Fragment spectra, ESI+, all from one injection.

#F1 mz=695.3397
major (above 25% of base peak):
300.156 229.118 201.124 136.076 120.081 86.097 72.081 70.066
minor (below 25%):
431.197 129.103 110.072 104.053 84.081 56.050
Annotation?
Fragments with one fitting formula: 136.076 C8H10NO+, 129.103 C6H13N2O+, 120.081 C8H10N+, 86.097 C5H12N+, 84.081 C5H10N+, 72.081 C4H10N+, 70.066 C4H8N+, 56.050 C3H6N+. Often a marker: 136.076 (tyrosine immonium), 120.081 (phenylalanine immonium), 86.097 (leucine or isoleucine immonium); isomers are possible. No formula scored well. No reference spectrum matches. RT = 219 s

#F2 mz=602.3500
major (above 25% of base peak):
120.081 [C8H10N+] 86.097 [C5H12N+] 72.081 [C4H10N+] 70.066 [C4H8N+]
minor (below 25%):
263.138 233.166 [C14H21N2O+] 159.092 [C10H11N2+] 136.076 [C8H10NO+] 129.103 [C6H13N2O+] 116.071 [C5H10NO2+] 110.071 [C5H8N3+] 102.055 [C4H8NO2+] 84.081 [C5H10N+] 84.045 [C4H6NO+]
What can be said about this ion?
Tentative composition C26H48N7O9+. This ion alone may not settle the call. Confidence 0.67. RT = 225 s

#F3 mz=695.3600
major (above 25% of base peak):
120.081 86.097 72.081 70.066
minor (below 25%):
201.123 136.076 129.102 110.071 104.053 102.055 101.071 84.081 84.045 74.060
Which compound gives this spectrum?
Fragments with one fitting formula: 136.076 C8H10NO+, 129.102 C6H13N2O+, 120.081 C8H10N+, 110.071 C5H8N3+, 102.055 C4H8NO2+, 101.071 C4H9N2O+, 86.097 C5H12N+, 84.081 C5H10N+, 84.045 C4H6NO+, 72.081 C4H10N+, 70.066 C4H8N+. Often a marker: 136.076 (tyrosine immonium), 120.081 (phenylalanine immonium), 110.071 (histidine immonium); isomers are possible. No formula scored well. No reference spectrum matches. RT = 215 s

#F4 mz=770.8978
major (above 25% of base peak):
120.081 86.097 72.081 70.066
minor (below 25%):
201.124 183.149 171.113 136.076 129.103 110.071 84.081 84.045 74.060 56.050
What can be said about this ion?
Fragments with one fitting formula: 136.076 C8H10NO+, 129.103 C6H13N2O+, 120.081 C8H10N+, 110.071 C5H8N3+, 86.097 C5H12N+, 84.081 C5H10N+, 84.045 C4H6NO+, 74.060 C3H8NO+, 72.081 C4H10N+, 70.066 C4H8N+, 56.050 C3H6N+. Often a marker: 136.076 (tyrosine immonium), 120.081 (phenylalanine immonium), 110.071 (histidine immonium); isomers are possible. No formula scored well. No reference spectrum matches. RT = 215 s

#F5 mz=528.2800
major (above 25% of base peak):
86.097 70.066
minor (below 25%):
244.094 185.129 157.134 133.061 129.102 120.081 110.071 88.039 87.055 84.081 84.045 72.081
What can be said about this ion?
Fragments with one fitting formula: 157.134 C8H17N2O+, 120.081 C8H10N+, 110.071 C5H8N3+, 88.039 C3H6NO2+, 87.055 C3H7N2O+, 86.097 C5H12N+, 84.081 C5H10N+, 84.045 C4H6NO+, 72.081 C4H10N+, 70.066 C4H8N+. Often a marker: 120.081 (phenylalanine immonium), 70.066 (proline immonium); isomers are possible. No formula scored well. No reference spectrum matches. RT = 213 s

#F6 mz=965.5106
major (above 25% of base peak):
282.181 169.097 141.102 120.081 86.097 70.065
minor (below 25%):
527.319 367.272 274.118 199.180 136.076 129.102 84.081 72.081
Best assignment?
Fragments with one fitting formula: 169.097 C8H13N2O2+, 141.102 C7H13N2O+, 136.076 C8H10NO+, 129.102 C6H13N2O+, 120.081 C8H10N+, 86.097 C5H12N+, 84.081 C5H10N+, 72.081 C4H10N+, 70.065 C4H8N+. Often a marker: 120.081 (phenylalanine immonium), 86.097 (leucine or isoleucine immonium), 70.065 (proline immonium); isomers are possible. No formula scored well. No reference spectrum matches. RT = 222 s

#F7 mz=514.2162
major (above 25% of base peak):
496.206 [C24H31N3NaO7+ (loss of H2O)] 86.097 [C5H12N+] 72.081 [C4H10N+] 70.066 [C4H8N+]
minor (below 25%):
497.209 399.154 252.085 [C10H15NNaO5+] 136.076 [C8H10NO+] 129.103 [C6H13N2O+] 126.022 120.081 [C8H10N+] 116.071 [C5H10NO2+] 84.081 [C5H10N+] 84.044 [C4H6NO+]
What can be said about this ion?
C24H33N3NaO8+; most likely C24H33N3O8 as [M+Na]+. No structure assigned. This ion alone may not settle the call. Confidence 0.90. RT = 228 s

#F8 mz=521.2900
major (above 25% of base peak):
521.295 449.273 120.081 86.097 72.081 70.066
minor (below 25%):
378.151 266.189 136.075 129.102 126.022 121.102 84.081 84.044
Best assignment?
Fragments with one fitting formula: 129.102 C6H13N2O+, 121.102 C9H13+, 120.081 C8H10N+, 86.097 C5H12N+, 84.081 C5H10N+, 84.044 C4H6NO+, 72.081 C4H10N+, 70.066 C4H8N+. Often a marker: 120.081 (phenylalanine immonium), 86.097 (leucine or isoleucine immonium), 84.081 (lysine or pipecolate immonium); isomers are possible. No formula scored well. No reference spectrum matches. RT = 232 s

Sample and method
Sample origin: Mus musculus
MS platform: Q Exactive
Preparation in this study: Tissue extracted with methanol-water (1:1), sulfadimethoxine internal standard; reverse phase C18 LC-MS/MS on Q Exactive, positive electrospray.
Sample metadata: method: reverse phase C18, positive ESI, Q Exactive; extract: methanol-water (1:1)
Data set: ABX 3D Mouse Plates 1-16
